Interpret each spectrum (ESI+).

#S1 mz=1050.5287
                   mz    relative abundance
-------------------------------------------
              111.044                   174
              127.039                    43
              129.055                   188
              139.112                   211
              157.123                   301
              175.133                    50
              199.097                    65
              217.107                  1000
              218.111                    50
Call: Likely formula C46H80O25 ([M+NH4]+, ion C46H84NO25+). Confidence 0.71. Elutes at 5.9 min.
Peak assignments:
217.107 C10H17O5+
199.097 C10H15O4+
175.133 C9H19O3+
157.123 C9H17O2+
139.112 C9H15O+
129.055 C6H9O3+
127.039 C6H7O3+
111.044 C6H7O2+

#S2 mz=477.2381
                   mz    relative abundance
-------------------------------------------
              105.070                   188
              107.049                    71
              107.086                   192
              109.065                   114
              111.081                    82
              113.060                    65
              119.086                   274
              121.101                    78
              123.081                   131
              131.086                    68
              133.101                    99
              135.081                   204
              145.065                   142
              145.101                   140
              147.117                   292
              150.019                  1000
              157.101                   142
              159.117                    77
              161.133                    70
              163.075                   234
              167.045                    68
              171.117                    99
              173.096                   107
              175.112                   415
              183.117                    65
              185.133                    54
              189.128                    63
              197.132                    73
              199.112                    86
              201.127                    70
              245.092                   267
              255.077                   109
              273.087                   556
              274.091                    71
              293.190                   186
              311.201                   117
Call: Best ion formula, uncertain: C28H33N2O5+. This ion alone may not settle the call. Confidence 0.85. Elutes at 5.4 min.
Peak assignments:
311.201 C21H27O2+
293.190 C21H25O+
273.087 C14H13N2O4+
255.077 C14H11N2O3+
245.092 C13H13N2O3+
201.127 C14H17O+
199.112 C14H15O+
197.132 C15H17+
189.128 C13H17O+
185.133 C14H17+
183.117 C14H15+
175.112 C12H15O+
173.096 C12H13O+
171.117 C13H15+
167.045 C7H7N2O3+
163.075 C10H11O2+
161.133 C12H17+
159.117 C12H15+
157.101 C12H13+
150.019 C7H4NO3+
147.117 C11H15+
145.101 C11H13+
145.065 C10H9O+
135.081 C9H11O+
133.101 C10H13+
131.086 C10H11+
123.081 C8H11O+
121.101 C9H13+
119.086 C9H11+
113.060 C6H9O2+
111.081 C7H11O+
109.065 C7H9O+
107.086 C8H11+
107.049 C7H7O+
105.070 C8H9+

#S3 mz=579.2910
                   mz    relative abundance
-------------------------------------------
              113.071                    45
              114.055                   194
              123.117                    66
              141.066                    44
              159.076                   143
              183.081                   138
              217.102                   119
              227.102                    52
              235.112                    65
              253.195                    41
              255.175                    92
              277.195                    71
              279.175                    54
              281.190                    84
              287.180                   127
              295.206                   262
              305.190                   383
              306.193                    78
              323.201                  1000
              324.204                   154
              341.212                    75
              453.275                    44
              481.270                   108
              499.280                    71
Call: Fragments with one fitting formula: 159.076 C6H11N2O3+, 123.117 C9H15+, 114.055 C5H8NO2+. Tentative formulas, best first: C29H43N2O10+ (score 0.36, explains 100%). Elutes at 5.3 min.

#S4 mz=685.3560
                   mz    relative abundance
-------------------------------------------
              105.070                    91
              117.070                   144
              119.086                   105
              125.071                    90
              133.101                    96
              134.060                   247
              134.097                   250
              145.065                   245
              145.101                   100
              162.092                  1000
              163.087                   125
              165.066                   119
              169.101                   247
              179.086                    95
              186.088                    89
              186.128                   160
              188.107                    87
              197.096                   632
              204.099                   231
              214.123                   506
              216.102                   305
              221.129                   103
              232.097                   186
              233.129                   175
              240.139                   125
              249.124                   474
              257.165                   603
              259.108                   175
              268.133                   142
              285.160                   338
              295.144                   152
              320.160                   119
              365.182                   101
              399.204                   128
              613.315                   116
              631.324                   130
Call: Precursor loses 3 H2O to 631.324. Fragments with one fitting formula: 169.101 C13H13+, 145.101 C11H13+, 134.097 C9H12N+, 133.101 C10H13+, 125.071 C6H9N2O+, 119.086 C9H11+, 117.070 C9H9+, 105.070 C8H9+. Tentative formulas, best first: C34H49N6O9+ (score 0.10, explains 100%). Elutes at 5.3 min.

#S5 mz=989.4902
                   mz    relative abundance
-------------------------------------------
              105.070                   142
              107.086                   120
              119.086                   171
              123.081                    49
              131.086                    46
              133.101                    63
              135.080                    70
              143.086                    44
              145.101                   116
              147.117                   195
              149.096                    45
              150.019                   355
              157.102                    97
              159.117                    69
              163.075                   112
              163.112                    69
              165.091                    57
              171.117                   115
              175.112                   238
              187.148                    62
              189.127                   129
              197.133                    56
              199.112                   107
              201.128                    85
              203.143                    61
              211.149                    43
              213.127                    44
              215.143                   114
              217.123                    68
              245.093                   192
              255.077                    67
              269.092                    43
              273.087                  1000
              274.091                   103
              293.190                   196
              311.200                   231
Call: Fragments with one fitting formula: 171.117 C13H15+, 163.112 C11H15O+, 159.117 C12H15+, 157.102 C12H13+, 147.117 C11H15+, 145.101 C11H13+, 135.080 C9H11O+, 133.101 C10H13+, 119.086 C9H11+, 107.086 C8H11+, 105.070 C8H9+. Elutes at 5.5 min.

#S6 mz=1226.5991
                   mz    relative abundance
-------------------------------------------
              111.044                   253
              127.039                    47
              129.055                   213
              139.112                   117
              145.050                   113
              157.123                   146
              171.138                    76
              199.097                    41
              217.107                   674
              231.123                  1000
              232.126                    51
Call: Fragments with one fitting formula: 171.138 C10H19O2+, 157.123 C9H17O2+, 145.050 C6H9O4+, 139.112 C9H15O+, 129.055 C6H9O3+, 111.044 C6H7O2+. Elutes at 6.1 min.

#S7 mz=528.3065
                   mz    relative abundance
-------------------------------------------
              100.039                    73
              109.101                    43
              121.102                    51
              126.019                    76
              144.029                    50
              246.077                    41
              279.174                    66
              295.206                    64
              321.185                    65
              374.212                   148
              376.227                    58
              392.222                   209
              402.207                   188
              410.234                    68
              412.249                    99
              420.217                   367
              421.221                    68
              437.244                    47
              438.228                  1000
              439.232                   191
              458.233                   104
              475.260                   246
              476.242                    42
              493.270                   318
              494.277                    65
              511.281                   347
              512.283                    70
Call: [M+NH4]+ of C29H38N2O6; a weak lead is Maltophilin, CCC1CC2CC3C4CC=CC(=O)NCCC(O)C5NC(=O)C(=C(O)C=CC4CC(=O)C3C2C1C)C5=O or something close to it. Confidence 0.51. Elutes at 5.5 min.
Peak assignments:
511.281 C29H39N2O6+
493.270 C29H37N2O5+
475.260 C29H35N2O4+
438.228 C26H32NO5+
437.244 C26H33N2O4+
420.217 C26H30NO4+
412.249 C25H34NO4+
410.234 C25H32NO4+
402.207 C26H28NO3+
392.222 C25H30NO3+
376.227 C25H30NO2+
321.185 C22H25O2+
295.206 C21H27O+
279.174 C20H23O+
246.077 C13H12NO4+
144.029 C5H6NO4+
126.019 C5H4NO3+
121.102 C9H13+
109.101 C8H13+
100.039 C4H6NO2+
Possible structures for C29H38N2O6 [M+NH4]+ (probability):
Maltophilin, CCC1CC2CC3C4CC=CC(=O)NCCC(O)C5NC(=O)C(=C(O)C=CC4CC(=O)C3C2C1C)C5=O 0.10
not listed 0.90

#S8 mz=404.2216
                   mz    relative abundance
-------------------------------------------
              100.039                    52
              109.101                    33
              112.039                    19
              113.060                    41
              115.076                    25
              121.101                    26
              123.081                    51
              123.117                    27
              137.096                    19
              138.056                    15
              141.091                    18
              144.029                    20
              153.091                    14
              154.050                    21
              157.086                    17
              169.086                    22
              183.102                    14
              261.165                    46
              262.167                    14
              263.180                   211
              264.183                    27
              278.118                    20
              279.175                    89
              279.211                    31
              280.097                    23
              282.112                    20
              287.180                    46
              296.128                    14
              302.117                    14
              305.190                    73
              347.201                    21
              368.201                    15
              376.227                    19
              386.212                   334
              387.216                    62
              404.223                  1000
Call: Best ion formula, uncertain: C26H30NO3+. Confidence 0.72. Elutes at 6.3 min.
Peak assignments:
404.223 C26H30NO3+ (precursor)
386.212 C26H28NO2+
376.227 C25H30NO2+
368.201 C26H26NO+
347.201 C24H27O2+
305.190 C22H25O+
302.117 C20H16NO2+
296.128 C18H18NO3+
287.180 C22H23+
282.112 C17H16NO3+
280.097 C17H14NO3+
279.211 C21H27+
279.175 C20H23O+
278.118 C18H16NO2+
263.180 C20H23+
261.165 C20H21+
183.102 C10H15O3+
169.086 C9H13O3+
157.086 C8H13O3+
154.050 C7H8NO3+
153.091 C9H13O2+
141.091 C8H13O2+
138.056 C7H8NO2+
137.096 C9H13O+
123.117 C9H15+
123.081 C8H11O+
121.101 C9H13+
115.076 C6H11O2+
113.060 C6H9O2+
112.039 C5H6NO2+
109.101 C8H13+
100.039 C4H6NO2+

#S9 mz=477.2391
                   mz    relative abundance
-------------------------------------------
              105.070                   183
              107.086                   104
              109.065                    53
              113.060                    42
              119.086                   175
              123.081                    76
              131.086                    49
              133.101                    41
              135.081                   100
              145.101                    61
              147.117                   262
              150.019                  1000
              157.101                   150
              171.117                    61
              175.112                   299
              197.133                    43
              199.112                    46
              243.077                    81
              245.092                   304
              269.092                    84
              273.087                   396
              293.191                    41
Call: Best ion formula, uncertain: C28H33N2O5+. This ion alone may not settle the call. Confidence 0.84. Elutes at 6.0 min.
Peak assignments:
293.191 C21H25O+
273.087 C14H13N2O4+
269.092 C15H13N2O3+
245.092 C13H13N2O3+
243.077 C13H11N2O3+
199.112 C14H15O+
197.133 C15H17+
175.112 C12H15O+
171.117 C13H15+
157.101 C12H13+
150.019 C7H4NO3+
147.117 C11H15+
145.101 C11H13+
135.081 C9H11O+
133.101 C10H13+
131.086 C10H11+
123.081 C8H11O+
119.086 C9H11+
113.060 C6H9O2+
109.065 C7H9O+
107.086 C8H11+
105.070 C8H9+

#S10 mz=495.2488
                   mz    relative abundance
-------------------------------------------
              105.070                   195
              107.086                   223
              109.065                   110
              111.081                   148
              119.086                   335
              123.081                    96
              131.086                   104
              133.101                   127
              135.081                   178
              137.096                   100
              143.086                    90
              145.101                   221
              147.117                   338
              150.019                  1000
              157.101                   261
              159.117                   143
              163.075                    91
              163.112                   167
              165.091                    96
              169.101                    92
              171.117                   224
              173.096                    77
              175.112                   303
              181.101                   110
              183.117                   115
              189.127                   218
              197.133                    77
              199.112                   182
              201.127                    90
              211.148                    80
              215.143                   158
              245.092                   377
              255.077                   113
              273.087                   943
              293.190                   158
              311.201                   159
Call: Likely formula C28H34N2O6 ([M+H]+, ion C28H35N2O6+). Confidence 0.78. Elutes at 5.5 min.
Peak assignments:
311.201 C21H27O2+
293.190 C21H25O+
273.087 C14H13N2O4+
255.077 C14H11N2O3+
245.092 C13H13N2O3+
215.143 C15H19O+
211.148 C16H19+
201.127 C14H17O+
199.112 C14H15O+
197.133 C15H17+
189.127 C13H17O+
183.117 C14H15+
181.101 C14H13+
175.112 C12H15O+
173.096 C12H13O+
171.117 C13H15+
169.101 C13H13+
165.091 C10H13O2+
163.112 C11H15O+
163.075 C10H11O2+
159.117 C12H15+
157.101 C12H13+
150.019 C7H4NO3+
147.117 C11H15+
145.101 C11H13+
143.086 C11H11+
137.096 C9H13O+
135.081 C9H11O+
133.101 C10H13+
131.086 C10H11+
123.081 C8H11O+
119.086 C9H11+
111.081 C7H11O+
109.065 C7H9O+
107.086 C8H11+
105.070 C8H9+

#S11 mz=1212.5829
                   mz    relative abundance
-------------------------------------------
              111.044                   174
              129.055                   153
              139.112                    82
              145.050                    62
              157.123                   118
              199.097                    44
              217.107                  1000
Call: Fragments with one fitting formula: 157.123 C9H17O2+, 145.050 C6H9O4+, 139.112 C9H15O+, 129.055 C6H9O3+, 111.044 C6H7O2+. Elutes at 5.8 min.

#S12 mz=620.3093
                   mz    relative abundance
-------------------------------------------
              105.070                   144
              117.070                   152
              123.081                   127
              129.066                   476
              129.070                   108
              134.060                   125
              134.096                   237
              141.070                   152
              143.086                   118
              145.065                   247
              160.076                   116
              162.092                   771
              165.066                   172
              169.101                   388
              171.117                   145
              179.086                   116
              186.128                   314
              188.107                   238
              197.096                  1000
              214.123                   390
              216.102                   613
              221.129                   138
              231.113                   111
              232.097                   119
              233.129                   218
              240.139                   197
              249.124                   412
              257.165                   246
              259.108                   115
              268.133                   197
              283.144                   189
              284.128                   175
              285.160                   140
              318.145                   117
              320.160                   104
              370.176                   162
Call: Fragments with one fitting formula: 171.117 C13H15+, 169.101 C13H13+, 143.086 C11H11+, 141.070 C11H9+, 134.096 C9H12N+, 129.070 C10H9+, 129.066 C5H9N2O2+, 123.081 C8H11O+, 117.070 C9H9+, 105.070 C8H9+. Elutes at 5.9 min.

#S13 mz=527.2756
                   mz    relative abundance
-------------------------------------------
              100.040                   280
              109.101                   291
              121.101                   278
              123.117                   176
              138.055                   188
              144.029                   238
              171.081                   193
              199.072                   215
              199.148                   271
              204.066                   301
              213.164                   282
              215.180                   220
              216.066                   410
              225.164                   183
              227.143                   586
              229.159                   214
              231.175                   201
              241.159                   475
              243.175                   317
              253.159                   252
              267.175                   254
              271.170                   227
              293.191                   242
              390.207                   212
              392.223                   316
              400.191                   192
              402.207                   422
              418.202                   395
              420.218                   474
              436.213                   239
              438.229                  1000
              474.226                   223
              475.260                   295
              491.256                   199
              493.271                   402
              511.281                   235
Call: Best ion formula, uncertain: C29H39N2O7+. Confidence 0.81. Elutes at 6.0 min.
Peak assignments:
491.256 C29H35N2O5+
474.226 C29H32NO5+
438.229 C26H32NO5+
436.213 C26H30NO5+
420.218 C26H30NO4+
418.202 C26H28NO4+
402.207 C26H28NO3+
400.191 C26H26NO3+
392.223 C25H30NO3+
390.207 C25H28NO3+
293.191 C21H25O+
271.170 C18H23O2+
267.175 C19H23O+
253.159 C18H21O+
243.175 C17H23O+
241.159 C17H21O+
231.175 C16H23O+
229.159 C16H21O+
227.143 C16H19O+
225.164 C17H21+
216.066 C12H10NO3+
215.180 C16H23+
213.164 C16H21+
204.066 C11H10NO3+
199.148 C15H19+
199.072 C8H11N2O4+
171.081 C12H11O+
144.029 C5H6NO4+
138.055 C7H8NO2+
123.117 C9H15+
121.101 C9H13+
109.101 C8H13+
100.040 C4H6NO2+
Possible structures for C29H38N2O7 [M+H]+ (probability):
10-epi-hydroxymaltophilin, CCC1CC2CC3C4CC=CC(=O)NCCC(O)C5NC(=O)C(=C(O)C=CC4CC(=O)C3C2(O)C1C)C5=O 0.13
not listed 0.87

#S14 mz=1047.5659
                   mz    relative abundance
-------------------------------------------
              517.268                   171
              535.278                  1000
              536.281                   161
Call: Best ion formula, uncertain: C58H80N4NaO12+. Some main peaks are unassigned, so the spectrum may be mixed. Elutes at 6.3 min.

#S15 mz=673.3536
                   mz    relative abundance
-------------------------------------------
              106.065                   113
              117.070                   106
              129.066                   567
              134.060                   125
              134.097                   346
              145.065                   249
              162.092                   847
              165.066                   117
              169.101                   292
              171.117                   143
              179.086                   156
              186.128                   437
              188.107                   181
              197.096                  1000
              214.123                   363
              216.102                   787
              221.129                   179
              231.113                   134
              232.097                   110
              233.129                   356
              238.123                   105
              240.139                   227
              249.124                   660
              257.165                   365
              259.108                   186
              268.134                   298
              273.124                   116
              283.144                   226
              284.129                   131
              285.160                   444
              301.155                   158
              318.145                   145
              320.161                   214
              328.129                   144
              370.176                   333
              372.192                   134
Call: Fragments with one fitting formula: 171.117 C13H15+, 169.101 C13H13+, 134.097 C9H12N+, 129.066 C5H9N2O2+, 117.070 C9H9+, 106.065 C7H8N+. Tentative formulas, best first: C32H53N2O13+ (score 0.12, explains 96%). Elutes at 5.9 min.

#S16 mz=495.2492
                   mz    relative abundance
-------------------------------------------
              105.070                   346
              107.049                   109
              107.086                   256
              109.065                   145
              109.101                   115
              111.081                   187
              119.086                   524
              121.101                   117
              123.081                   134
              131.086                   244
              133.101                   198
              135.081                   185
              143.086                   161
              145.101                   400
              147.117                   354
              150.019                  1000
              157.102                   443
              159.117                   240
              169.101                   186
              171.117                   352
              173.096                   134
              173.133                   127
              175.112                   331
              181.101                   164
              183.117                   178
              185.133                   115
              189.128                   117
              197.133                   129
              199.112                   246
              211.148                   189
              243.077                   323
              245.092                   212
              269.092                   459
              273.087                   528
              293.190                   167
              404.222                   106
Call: Likely formula C28H34N2O6 ([M+H]+, ion C28H35N2O6+). Confidence 0.77. Elutes at 6.1 min.
Peak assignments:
404.222 C26H30NO3+
293.190 C21H25O+
273.087 C14H13N2O4+
269.092 C15H13N2O3+
245.092 C13H13N2O3+
243.077 C13H11N2O3+
211.148 C16H19+
199.112 C14H15O+
197.133 C15H17+
189.128 C13H17O+
185.133 C14H17+
183.117 C14H15+
181.101 C14H13+
175.112 C12H15O+
173.133 C13H17+
173.096 C12H13O+
171.117 C13H15+
169.101 C13H13+
159.117 C12H15+
157.102 C12H13+
150.019 C7H4NO3+
147.117 C11H15+
145.101 C11H13+
143.086 C11H11+
135.081 C9H11O+
133.101 C10H13+
131.086 C10H11+
123.081 C8H11O+
121.101 C9H13+
119.086 C9H11+
111.081 C7H11O+
109.101 C8H13+
109.065 C7H9O+
107.086 C8H11+
107.049 C7H7O+
105.070 C8H9+

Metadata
Species: Lysobacter sp. YR284
Acquired on: Q Exactive
Preparation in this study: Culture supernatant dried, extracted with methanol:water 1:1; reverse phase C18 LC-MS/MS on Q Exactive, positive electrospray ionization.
Medium: R2A
Material: culture supernatant
Extract: methanol-water (1:1)
Strain: Lysobacter sp. YR284
Method: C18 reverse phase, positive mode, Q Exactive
Title: Populus trees 153 microbial isolates
Keywords: Populus tree, Plant-microbiome
MassIVE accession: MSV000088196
